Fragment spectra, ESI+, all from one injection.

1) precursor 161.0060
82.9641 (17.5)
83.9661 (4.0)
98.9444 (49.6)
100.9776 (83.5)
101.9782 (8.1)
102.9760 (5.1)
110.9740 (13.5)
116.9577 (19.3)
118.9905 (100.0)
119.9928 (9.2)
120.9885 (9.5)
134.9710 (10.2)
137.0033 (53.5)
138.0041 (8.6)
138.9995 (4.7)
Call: Likely inorganic or metal-containing ion. A better scan would help confirm this. Observed at 555 s.

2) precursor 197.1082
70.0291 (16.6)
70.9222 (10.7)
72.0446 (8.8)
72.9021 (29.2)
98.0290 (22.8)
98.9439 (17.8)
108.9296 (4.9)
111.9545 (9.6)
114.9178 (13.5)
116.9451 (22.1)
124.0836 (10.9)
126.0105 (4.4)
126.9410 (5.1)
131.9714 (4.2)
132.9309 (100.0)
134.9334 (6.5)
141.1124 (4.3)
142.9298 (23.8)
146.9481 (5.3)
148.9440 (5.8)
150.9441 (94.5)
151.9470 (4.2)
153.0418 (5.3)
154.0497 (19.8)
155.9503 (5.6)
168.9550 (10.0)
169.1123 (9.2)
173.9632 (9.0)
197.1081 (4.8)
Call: No formula scored well. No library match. Observed at 531 s.

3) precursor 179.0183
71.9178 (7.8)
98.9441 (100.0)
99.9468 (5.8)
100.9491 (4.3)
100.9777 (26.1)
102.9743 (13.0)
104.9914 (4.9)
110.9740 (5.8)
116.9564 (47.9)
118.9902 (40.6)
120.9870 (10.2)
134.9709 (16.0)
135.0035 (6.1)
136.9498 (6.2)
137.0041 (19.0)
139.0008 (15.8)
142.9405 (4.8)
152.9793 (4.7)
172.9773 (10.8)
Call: Likely inorganic or metal-containing ion. Observed at 558 s.

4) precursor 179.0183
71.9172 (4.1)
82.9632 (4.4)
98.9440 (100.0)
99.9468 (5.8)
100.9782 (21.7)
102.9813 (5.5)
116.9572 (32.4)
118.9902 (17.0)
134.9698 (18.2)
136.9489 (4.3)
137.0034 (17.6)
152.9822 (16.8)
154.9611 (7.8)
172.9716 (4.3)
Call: Likely inorganic or metal-containing ion. Observed at 563 s.

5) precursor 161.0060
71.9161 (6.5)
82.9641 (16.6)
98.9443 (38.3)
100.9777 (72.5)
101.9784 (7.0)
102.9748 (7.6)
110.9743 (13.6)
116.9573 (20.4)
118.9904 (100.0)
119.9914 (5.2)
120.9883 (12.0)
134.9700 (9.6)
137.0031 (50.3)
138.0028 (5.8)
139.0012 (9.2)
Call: Likely inorganic or metal-containing ion. A better scan would help confirm this. Observed at 554 s.

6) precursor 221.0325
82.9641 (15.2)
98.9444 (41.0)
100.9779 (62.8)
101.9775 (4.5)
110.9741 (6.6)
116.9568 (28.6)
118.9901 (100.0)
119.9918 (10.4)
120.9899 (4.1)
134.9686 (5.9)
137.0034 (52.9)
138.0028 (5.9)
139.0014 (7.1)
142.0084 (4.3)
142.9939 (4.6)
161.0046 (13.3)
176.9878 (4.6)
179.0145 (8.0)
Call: Likely inorganic or metal-containing ion. Observed at 542 s.

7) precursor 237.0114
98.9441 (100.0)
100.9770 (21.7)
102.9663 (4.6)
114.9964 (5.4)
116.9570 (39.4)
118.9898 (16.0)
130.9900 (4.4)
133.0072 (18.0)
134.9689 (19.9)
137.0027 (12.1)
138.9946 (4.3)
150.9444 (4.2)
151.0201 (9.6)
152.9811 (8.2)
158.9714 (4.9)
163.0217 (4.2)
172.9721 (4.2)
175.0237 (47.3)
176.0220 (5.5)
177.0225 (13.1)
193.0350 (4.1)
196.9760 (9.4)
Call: Likely inorganic or metal-containing ion. A better scan would help confirm this. Observed at 561 s.

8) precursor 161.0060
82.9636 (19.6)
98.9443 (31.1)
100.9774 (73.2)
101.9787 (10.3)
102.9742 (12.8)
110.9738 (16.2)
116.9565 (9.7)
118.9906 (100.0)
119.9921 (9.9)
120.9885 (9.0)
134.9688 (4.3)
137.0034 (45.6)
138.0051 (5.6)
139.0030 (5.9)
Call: Likely inorganic or metal-containing ion. A better scan would help confirm this. Observed at 552 s.

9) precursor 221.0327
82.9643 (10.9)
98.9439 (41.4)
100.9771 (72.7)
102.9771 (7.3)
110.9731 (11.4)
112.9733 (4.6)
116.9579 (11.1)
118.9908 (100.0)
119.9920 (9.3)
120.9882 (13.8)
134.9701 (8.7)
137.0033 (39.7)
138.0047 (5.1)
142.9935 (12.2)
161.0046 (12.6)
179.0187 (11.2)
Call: Likely inorganic or metal-containing ion. Observed at 541 s.

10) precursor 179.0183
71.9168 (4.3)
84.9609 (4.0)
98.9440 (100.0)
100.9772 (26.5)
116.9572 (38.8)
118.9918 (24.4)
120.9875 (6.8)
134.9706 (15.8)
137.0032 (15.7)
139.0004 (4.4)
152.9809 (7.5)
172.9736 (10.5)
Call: Likely inorganic or metal-containing ion. Observed at 562 s.

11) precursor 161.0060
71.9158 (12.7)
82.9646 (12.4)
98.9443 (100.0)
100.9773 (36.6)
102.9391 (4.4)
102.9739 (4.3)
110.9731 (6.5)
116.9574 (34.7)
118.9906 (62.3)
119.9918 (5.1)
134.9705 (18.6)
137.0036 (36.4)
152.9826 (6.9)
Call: Likely inorganic or metal-containing ion. Observed at 563 s.

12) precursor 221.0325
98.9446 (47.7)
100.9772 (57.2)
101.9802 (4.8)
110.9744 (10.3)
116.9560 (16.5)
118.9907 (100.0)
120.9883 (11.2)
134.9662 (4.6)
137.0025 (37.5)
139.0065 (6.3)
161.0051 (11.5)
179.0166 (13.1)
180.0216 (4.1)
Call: Likely inorganic or metal-containing ion. Observed at 537 s.

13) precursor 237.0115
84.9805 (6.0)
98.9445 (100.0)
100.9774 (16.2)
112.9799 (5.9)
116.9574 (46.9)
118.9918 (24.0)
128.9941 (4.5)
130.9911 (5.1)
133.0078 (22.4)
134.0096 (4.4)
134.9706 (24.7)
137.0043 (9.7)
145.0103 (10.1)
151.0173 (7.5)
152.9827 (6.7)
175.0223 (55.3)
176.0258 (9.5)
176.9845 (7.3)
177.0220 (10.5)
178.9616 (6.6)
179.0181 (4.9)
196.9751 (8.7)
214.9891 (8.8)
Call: Likely inorganic or metal-containing ion. A better scan would help confirm this. Observed at 559 s.

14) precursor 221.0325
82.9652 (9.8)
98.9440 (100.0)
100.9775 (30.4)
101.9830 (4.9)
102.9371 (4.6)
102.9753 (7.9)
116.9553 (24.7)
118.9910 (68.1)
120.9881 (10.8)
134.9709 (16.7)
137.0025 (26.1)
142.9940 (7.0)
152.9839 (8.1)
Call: Likely inorganic or metal-containing ion. Observed at 531 s.

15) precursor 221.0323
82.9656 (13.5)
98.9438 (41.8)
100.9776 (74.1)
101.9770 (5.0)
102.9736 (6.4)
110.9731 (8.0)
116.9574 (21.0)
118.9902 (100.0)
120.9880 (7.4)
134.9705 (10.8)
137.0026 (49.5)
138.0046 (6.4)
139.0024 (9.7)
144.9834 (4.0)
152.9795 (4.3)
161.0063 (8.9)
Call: Likely inorganic or metal-containing ion. Observed at 540 s.

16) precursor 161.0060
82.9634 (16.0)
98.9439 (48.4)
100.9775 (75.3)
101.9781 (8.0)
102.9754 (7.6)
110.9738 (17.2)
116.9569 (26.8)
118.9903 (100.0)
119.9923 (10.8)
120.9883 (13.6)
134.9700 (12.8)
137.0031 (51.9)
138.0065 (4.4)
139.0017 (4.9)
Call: Likely inorganic or metal-containing ion. A better scan would help confirm this. Observed at 557 s.

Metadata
Instrument: impact HD
Run type: pooled QC
Dataset: Human Skin Microbiome Isolates
MassIVE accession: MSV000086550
